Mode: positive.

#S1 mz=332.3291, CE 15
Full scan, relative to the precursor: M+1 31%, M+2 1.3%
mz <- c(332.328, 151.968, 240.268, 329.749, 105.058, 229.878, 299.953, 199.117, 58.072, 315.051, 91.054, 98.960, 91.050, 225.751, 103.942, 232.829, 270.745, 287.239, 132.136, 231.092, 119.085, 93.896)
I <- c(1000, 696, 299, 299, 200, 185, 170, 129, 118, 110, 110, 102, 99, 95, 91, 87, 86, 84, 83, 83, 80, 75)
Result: Ion formula C23H42N+; adduct and structure open. A better scan would help confirm this. Some main peaks are unassigned, so the spectrum may be mixed. Elutes at 637 s.

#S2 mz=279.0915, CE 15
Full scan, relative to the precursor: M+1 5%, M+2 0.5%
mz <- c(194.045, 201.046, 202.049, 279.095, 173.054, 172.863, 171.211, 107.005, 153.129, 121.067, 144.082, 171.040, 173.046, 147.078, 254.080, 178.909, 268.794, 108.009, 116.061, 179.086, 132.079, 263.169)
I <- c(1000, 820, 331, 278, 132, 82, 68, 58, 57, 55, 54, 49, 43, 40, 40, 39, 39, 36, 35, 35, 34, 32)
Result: Tentative composition C18H16OP+. Some main peaks are unassigned, so the spectrum may be mixed. Elutes at 642 s.

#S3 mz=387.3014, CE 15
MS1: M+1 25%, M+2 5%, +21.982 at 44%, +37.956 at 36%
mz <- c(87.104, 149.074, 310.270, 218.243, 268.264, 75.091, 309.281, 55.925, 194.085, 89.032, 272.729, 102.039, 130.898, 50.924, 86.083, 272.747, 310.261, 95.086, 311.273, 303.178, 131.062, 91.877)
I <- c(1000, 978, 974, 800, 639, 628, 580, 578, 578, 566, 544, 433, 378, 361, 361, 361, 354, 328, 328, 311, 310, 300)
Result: Unassigned. Elutes at 653 s.

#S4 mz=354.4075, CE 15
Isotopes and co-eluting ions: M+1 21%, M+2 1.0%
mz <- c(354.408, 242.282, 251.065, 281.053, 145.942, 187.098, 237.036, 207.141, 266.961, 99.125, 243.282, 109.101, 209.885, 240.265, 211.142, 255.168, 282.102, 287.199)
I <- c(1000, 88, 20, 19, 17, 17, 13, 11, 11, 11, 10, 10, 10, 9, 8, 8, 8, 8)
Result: Tentative composition C24H52N+. Elutes at 670 s.

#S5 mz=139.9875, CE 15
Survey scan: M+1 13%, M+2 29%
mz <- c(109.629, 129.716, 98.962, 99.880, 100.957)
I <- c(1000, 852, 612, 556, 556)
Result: Likely inorganic or metal-containing ion. A better scan would help confirm this. Confidence 0.78. Elutes at 679 s.

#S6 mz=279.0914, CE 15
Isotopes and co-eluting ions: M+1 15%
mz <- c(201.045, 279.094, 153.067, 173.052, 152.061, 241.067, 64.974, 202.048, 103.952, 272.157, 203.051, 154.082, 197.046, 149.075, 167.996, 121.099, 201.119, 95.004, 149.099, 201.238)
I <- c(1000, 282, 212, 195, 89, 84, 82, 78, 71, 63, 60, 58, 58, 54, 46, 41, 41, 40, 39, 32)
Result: Tentatively Triphenylphosphine oxide, O=P(c1ccccc1)(c1ccccc1)c1ccccc1 (C18H15OP, [M+H]+). Likely class: Benzene and substituted derivatives. Confidence 0.62. Elutes at 696 s.
Annotated peaks: 201.045 C12H10OP+ (loss of C6H6); 279.094 C18H16OP+ (precursor)
Ranked candidates for C18H15OP [M+H]+: Triphenylphosphine oxide, O=P(c1ccccc1)(c1ccccc1)c1ccccc1 0.62; something else 0.38

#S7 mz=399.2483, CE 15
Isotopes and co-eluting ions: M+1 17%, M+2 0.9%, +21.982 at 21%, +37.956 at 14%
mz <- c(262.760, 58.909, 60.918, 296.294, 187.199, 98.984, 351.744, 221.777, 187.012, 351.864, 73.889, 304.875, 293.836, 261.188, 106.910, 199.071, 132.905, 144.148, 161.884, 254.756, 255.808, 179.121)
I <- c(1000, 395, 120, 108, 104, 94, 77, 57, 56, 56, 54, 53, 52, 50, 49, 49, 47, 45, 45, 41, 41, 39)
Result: Tentative composition C18H40O7P+. A better scan would help confirm this. Some main peaks are unassigned, so the spectrum may be mixed. Elutes at 701 s.

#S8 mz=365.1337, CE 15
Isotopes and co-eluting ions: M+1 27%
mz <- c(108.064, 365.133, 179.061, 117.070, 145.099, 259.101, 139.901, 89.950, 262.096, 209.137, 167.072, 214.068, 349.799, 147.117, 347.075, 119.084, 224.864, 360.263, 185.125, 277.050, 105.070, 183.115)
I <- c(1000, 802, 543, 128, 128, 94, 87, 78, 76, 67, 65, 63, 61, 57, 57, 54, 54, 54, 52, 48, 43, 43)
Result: Tentative formulas, best first: C17H21N2O7+ (65% of fragment height). Elutes at 712 s.

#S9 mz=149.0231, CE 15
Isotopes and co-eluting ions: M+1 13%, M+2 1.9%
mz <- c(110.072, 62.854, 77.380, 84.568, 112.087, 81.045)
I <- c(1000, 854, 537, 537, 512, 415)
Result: Tentative composition C8H5O3+. A better scan would help confirm this. Some main peaks are unassigned, so the spectrum may be mixed. Elutes at 719 s.

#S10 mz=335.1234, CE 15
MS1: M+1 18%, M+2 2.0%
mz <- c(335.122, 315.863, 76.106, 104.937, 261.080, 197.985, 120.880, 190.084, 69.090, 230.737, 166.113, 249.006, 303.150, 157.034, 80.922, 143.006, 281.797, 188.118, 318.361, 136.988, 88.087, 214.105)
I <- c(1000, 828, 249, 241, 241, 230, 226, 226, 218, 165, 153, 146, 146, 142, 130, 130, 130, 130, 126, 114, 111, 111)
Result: Unknown. Elutes at 719 s.

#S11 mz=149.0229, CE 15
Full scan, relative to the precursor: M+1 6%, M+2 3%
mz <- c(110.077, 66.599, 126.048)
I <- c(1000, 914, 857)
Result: Tentative composition C8H5O3+. A better scan would help confirm this. Some main peaks are unassigned, so the spectrum may be mixed. Elutes at 727 s.

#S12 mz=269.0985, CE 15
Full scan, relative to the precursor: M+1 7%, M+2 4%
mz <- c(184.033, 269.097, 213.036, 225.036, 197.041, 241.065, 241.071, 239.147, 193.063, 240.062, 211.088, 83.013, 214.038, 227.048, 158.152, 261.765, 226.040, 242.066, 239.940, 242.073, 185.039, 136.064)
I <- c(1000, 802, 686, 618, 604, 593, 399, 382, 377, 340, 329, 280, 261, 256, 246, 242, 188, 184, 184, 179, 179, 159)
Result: Tentatively 2,4-Diethyl-thioxanthen-9-one, CCc1cc(CC)c2sc3ccccc3c(=O)c2c1 (C17H16OS, [M+H]+). Elutes at 749 s.

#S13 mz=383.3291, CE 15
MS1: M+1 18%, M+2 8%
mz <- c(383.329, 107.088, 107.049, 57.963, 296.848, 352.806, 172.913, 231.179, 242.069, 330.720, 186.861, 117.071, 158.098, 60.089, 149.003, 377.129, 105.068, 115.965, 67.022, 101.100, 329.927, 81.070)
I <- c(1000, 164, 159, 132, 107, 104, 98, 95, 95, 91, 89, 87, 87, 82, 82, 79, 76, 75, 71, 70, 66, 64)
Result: Ion formula C27H43O+; adduct and structure open. A better scan would help confirm this. Elutes at 755 s.

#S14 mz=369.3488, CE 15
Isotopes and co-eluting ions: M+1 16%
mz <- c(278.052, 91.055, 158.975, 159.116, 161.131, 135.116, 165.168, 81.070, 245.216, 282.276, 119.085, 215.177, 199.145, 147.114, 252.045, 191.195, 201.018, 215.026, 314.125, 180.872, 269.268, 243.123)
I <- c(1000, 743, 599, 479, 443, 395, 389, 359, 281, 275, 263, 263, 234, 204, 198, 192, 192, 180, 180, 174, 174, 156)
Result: Tentative composition C27H45+. A better scan would help confirm this. Some main peaks are unassigned, so the spectrum may be mixed. Elutes at 757 s.

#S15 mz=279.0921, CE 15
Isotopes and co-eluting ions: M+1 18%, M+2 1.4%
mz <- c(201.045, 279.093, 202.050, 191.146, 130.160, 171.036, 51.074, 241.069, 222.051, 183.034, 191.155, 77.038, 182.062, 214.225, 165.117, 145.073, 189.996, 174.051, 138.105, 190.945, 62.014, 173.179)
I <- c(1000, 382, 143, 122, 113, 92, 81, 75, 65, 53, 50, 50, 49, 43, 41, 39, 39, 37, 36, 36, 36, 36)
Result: Tentatively Triphenylphosphine oxide, O=P(c1ccccc1)(c1ccccc1)c1ccccc1 (C18H15OP, [M+H]+). Likely class: Benzene and substituted derivatives. Confidence 0.62. Elutes at 759 s.
Annotated peaks: 201.045 C12H10OP+ (loss of C6H6); 279.093 C18H16OP+ (precursor)
Ranked candidates for C18H15OP [M+H]+: Triphenylphosphine oxide, O=P(c1ccccc1)(c1ccccc1)c1ccccc1 0.62; something else 0.38

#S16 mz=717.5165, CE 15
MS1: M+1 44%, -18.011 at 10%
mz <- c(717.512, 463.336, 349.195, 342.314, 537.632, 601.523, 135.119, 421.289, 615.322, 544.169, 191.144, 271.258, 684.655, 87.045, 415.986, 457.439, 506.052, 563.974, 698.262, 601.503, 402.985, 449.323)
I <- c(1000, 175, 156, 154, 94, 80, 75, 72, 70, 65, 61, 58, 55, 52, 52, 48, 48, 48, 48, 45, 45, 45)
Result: No annotation. Elutes at 763 s.

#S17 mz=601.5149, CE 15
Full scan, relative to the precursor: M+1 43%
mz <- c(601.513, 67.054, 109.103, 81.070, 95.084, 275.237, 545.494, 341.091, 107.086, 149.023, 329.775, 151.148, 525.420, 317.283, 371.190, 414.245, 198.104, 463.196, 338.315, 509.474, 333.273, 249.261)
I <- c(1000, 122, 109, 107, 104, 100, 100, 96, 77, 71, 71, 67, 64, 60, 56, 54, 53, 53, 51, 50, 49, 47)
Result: Tentative composition C39H69O4+. A better scan would help confirm this. Confidence 0.74. Elutes at 763 s.
Annotated peaks: 67.054 C5H7+; 81.070 C6H9+; 95.084 C7H11+; 107.086 C8H11+; 149.023 C8H5O3+; 151.148 C11H19+; 275.237 C19H31O+; 317.283 C22H37O+; 509.474 C36H61O+ (loss of C3H8O3); 545.494 C36H65O3+ (loss of C3H4O); 601.513 C39H69O4+ (precursor)

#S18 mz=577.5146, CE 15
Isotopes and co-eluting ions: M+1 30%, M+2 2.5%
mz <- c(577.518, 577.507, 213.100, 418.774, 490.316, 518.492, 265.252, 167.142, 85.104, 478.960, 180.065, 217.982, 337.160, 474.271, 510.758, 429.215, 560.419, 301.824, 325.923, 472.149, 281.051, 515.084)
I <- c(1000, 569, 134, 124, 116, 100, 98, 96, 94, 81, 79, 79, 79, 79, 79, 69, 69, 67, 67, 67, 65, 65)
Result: Tentative composition C37H69O4+. A better scan would help confirm this. Elutes at 765 s.

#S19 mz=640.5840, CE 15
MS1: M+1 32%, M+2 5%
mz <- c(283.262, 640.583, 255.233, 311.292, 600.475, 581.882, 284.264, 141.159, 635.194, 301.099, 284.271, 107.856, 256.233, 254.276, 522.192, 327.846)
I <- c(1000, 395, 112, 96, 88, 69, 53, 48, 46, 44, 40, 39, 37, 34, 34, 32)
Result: Tentative formulas, best first: C39H78NO5+ (41% of fragment height). Elutes at 772 s.

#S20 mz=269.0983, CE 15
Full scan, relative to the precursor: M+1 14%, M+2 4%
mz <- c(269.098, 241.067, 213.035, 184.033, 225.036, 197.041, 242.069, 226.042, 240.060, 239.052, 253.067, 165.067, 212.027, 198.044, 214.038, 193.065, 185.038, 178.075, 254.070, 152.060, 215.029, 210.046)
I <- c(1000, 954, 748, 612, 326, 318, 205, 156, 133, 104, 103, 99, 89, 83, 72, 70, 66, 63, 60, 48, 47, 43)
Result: Tentatively 2,4-Diethyl-thioxanthen-9-one, CCc1cc(CC)c2sc3ccccc3c(=O)c2c1 (C17H16OS, [M+H]+). A better scan would help confirm this. Confidence 0.56. Elutes at 778 s.
Annotated peaks: 165.067 C13H9+ (loss of C4H8OS); 197.041 C13H9S+ (loss of C4H8O); 213.035 C13H9OS+ (loss of C4H8); 225.036 C14H9OS+ (loss of C3H8); 239.052 C15H11OS+ (loss of C2H6); 241.067 C15H13OS+ (loss of C2H4); 253.067 C16H13OS+ (loss of CH4); 269.098 C17H17OS+ (precursor)
Ranked candidates for C17H16OS [M+H]+: 2,4-Diethyl-thioxanthen-9-one, CCc1cc(CC)c2sc3ccccc3c(=O)c2c1 0.56; something else 0.44

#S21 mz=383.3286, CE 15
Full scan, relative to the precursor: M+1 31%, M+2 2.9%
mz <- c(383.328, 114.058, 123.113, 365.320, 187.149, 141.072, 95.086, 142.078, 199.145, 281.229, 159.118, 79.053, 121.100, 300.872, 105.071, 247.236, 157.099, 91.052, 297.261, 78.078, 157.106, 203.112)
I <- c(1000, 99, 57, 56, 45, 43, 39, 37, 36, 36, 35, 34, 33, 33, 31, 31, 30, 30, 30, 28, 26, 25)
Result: Ion formula C27H43O+; adduct and structure open. A better scan would help confirm this. Elutes at 799 s.

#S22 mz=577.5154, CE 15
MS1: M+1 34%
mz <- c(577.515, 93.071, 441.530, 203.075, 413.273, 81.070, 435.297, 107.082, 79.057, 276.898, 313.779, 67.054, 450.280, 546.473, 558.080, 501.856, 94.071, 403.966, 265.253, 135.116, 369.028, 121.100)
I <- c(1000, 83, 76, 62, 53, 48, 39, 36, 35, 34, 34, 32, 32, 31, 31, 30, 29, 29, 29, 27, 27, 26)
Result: Ion formula C37H69O4+; adduct and structure open. A better scan would help confirm this. Elutes at 831 s.

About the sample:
MS platform: Waters SYNAPT G2-S
